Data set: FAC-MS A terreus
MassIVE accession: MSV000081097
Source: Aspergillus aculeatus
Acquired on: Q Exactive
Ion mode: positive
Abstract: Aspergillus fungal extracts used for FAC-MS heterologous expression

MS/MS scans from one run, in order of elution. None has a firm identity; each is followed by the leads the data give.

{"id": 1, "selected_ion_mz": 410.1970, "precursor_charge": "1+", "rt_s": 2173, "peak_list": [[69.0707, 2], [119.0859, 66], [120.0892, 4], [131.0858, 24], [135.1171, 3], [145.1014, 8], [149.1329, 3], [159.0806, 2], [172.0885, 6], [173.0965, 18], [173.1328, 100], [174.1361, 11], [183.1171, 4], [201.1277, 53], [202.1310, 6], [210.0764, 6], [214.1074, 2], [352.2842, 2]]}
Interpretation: By mass alone: 173.1328 C13H17+, 145.1014 C11H13+, 131.0858 C10H11+, 119.0859 C9H11+. No formula scored well. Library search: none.

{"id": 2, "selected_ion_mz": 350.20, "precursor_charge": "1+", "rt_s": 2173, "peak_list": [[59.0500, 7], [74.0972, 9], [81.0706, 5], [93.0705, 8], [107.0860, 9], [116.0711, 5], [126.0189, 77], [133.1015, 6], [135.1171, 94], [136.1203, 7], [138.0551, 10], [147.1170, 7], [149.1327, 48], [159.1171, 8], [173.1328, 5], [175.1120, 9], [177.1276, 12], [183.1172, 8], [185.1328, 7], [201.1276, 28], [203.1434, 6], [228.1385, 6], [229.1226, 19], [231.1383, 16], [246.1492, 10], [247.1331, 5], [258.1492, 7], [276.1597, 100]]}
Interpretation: By mass alone: 173.1328 C13H17+, 159.1171 C12H15+, 147.1170 C11H15+, 133.1015 C10H13+, 126.0189 C5H4NO3+, 116.0711 C5H10NO2+, 107.0860 C8H11+, 93.0705 C7H9+, 81.0706 C6H9+, 74.0972 C4H12N+, 59.0500 C3H7O+. No formula scored well. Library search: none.

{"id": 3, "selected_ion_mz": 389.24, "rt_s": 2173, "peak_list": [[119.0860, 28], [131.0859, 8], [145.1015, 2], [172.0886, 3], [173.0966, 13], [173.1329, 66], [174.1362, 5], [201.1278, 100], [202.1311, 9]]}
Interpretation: By mass alone: 173.1329 C13H17+, 131.0859 C10H11+, 119.0860 C9H11+. No formula scored well. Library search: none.

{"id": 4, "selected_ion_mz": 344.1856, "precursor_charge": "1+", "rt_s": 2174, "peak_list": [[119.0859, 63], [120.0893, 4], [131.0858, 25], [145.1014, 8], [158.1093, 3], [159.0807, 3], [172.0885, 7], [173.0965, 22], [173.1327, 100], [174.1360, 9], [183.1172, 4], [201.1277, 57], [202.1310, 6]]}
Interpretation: By mass alone: 173.1327 C13H17+, 145.1014 C11H13+, 131.0858 C10H11+, 119.0859 C9H11+. No formula scored well. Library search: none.

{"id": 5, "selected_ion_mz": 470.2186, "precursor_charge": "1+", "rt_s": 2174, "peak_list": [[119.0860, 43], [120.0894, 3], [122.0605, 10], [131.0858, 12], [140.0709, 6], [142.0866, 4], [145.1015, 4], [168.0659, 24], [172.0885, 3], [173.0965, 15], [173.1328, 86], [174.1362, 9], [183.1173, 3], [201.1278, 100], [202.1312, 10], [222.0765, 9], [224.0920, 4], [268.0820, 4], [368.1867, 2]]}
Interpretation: By mass alone: 173.1328 C13H17+, 131.0858 C10H11+, 122.0605 C7H8NO+, 119.0860 C9H11+. No formula scored well. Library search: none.

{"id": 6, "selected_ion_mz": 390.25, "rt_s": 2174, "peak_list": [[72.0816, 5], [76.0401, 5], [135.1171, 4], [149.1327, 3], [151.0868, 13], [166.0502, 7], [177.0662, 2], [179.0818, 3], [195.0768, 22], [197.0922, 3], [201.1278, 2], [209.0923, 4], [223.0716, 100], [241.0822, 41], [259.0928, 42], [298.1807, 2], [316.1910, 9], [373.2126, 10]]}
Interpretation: By mass alone: 76.0401 C2H6NO2+, 72.0816 C4H10N+. No formula scored well. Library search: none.

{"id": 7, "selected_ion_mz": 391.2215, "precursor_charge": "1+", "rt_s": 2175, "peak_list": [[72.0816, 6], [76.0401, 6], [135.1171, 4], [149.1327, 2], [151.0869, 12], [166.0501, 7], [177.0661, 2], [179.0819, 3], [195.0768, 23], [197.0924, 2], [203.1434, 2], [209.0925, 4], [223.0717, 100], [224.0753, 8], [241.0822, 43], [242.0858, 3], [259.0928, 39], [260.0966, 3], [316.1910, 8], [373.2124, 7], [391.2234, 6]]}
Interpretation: By mass alone: 76.0401 C2H6NO2+, 72.0816 C4H10N+. No formula scored well. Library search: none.

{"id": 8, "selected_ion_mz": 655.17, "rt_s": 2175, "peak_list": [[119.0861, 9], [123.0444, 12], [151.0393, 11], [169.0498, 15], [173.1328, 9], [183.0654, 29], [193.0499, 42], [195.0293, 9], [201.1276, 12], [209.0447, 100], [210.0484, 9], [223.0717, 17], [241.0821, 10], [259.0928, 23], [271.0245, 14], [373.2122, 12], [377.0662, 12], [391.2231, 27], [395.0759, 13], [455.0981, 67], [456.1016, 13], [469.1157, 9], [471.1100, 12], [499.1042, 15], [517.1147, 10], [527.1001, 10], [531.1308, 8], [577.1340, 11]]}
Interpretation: By mass alone: 173.1328 C13H17+, 123.0444 C7H7O2+, 119.0861 C9H11+. No formula scored well. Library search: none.

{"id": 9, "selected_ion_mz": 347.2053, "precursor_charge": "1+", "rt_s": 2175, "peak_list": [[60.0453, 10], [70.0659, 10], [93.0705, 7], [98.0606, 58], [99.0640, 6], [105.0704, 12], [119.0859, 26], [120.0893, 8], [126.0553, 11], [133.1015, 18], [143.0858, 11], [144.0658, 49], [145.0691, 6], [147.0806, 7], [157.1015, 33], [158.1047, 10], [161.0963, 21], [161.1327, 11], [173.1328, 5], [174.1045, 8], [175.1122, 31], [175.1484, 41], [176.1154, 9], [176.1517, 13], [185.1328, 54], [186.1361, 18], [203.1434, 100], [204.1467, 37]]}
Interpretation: By mass alone: 173.1328 C13H17+, 161.1327 C12H17+, 157.1015 C12H13+, 144.0658 C6H10NO3+, 143.0858 C11H11+, 133.1015 C10H13+, 126.0553 C6H8NO2+, 119.0859 C9H11+, 105.0704 C8H9+, 98.0606 C5H8NO+, 93.0705 C7H9+, 70.0659 C4H8N+, 60.0453 C2H6NO+. No formula scored well. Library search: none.

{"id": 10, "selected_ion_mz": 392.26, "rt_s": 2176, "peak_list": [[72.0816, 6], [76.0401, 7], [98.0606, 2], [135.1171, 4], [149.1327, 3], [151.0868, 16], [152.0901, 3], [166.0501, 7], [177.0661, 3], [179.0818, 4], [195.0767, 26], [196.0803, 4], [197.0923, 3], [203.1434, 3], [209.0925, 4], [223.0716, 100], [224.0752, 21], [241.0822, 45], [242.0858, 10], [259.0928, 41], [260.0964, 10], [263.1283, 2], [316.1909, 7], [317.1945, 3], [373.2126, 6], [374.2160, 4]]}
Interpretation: By mass alone: 76.0401 C2H6NO2+, 72.0816 C4H10N+. No formula scored well. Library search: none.

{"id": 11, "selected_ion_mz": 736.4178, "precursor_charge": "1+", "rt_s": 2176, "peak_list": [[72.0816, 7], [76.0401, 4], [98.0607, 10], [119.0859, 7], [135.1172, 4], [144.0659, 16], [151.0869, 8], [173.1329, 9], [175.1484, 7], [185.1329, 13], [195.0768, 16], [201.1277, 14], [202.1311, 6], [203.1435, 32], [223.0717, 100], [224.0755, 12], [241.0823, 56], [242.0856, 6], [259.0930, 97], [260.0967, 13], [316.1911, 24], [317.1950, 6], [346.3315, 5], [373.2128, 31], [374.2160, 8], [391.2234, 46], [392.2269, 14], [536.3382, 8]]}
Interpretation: By mass alone: 173.1329 C13H17+, 144.0659 C6H10NO3+, 119.0859 C9H11+, 98.0607 C5H8NO+, 72.0816 C4H10N+. No formula scored well. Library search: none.

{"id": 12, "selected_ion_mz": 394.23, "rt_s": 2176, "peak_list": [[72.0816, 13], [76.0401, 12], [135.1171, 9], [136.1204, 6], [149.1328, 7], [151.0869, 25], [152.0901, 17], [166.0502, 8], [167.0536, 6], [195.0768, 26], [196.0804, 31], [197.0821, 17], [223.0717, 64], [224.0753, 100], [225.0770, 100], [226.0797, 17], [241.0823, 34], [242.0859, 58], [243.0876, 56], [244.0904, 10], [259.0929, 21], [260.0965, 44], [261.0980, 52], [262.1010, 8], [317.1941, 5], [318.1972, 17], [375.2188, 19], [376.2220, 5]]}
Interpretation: By mass alone: 76.0401 C2H6NO2+, 72.0816 C4H10N+. No formula scored well. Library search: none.

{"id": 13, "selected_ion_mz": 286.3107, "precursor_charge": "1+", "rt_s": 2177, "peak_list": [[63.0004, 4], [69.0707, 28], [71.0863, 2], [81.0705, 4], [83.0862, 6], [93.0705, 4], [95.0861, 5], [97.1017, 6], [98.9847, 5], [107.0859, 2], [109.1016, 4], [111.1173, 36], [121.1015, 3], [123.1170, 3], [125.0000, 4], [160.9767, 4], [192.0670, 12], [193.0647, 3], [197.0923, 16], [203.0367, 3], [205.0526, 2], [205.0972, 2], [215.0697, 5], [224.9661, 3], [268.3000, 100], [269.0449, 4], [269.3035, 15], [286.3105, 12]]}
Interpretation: By mass alone: 83.0862 C6H11+, 69.0707 C5H9+. No formula scored well. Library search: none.

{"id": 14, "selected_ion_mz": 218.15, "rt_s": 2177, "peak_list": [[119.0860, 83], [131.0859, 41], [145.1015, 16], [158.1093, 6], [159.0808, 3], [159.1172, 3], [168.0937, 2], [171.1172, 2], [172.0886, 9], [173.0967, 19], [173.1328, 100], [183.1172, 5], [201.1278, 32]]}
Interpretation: No formula scored well. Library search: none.

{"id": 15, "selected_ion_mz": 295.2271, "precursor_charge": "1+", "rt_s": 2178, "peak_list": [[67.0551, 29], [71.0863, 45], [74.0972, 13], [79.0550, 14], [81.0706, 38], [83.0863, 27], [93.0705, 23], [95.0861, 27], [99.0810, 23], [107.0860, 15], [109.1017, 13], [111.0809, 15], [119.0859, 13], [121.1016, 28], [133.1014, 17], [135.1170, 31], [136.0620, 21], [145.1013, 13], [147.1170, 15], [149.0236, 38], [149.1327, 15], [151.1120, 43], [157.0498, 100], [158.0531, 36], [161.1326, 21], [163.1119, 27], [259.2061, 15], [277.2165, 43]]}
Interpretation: By mass alone: 161.1326 C12H17+, 147.1170 C11H15+, 133.1014 C10H13+, 121.1016 C9H13+, 119.0859 C9H11+, 111.0809 C7H11O+, 109.1017 C8H13+, 107.0860 C8H11+, 99.0810 C6H11O+, 95.0861 C7H11+, 93.0705 C7H9+, 83.0863 C6H11+, 81.0706 C6H9+, 79.0550 C6H7+, 74.0972 C4H12N+, 71.0863 C5H11+, 67.0551 C5H7+. No formula scored well. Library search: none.

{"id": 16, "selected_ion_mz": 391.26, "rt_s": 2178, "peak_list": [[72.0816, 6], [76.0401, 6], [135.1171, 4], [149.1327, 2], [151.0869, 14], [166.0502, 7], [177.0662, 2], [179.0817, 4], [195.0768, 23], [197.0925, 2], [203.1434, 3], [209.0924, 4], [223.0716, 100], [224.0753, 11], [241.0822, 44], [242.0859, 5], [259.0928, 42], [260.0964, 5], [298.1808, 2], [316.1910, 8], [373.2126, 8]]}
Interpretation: By mass alone: 76.0401 C2H6NO2+, 72.0816 C4H10N+. No formula scored well. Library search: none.

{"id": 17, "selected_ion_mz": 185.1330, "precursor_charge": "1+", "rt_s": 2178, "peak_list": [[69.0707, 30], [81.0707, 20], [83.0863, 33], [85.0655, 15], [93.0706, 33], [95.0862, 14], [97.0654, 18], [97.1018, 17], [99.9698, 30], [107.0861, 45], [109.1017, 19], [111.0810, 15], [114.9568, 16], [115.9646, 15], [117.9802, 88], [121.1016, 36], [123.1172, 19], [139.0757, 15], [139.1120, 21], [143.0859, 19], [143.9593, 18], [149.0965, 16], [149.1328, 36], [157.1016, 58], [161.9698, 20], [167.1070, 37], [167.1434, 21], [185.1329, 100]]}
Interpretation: By mass alone: 157.1016 C12H13+, 143.0859 C11H11+, 107.0861 C8H11+, 93.0706 C7H9+, 81.0707 C6H9+. No formula scored well. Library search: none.

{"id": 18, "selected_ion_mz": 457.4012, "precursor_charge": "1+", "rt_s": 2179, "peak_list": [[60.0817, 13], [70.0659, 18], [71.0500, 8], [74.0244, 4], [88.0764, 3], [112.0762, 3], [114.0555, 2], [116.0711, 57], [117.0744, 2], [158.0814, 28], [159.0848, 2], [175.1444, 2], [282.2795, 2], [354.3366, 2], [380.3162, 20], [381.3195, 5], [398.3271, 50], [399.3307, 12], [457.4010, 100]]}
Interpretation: By mass alone: 116.0711 C5H10NO2+, 112.0762 C6H10NO+, 88.0764 C4H10NO+, 74.0244 C2H4NO2+, 71.0500 C4H7O+, 70.0659 C4H8N+, 60.0817 C3H10N+. No formula scored well. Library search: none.

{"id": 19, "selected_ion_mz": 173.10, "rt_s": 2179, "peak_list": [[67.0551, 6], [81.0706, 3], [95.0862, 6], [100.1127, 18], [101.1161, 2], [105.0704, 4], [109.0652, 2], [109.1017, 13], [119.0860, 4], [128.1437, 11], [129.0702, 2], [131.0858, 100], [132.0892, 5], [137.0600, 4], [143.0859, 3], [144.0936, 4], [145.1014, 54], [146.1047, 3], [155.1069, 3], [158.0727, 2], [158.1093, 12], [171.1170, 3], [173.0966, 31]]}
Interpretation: By mass alone: 109.1017 C8H13+, 100.1127 C6H14N+, 95.0862 C7H11+, 67.0551 C5H7+. No formula scored well. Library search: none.
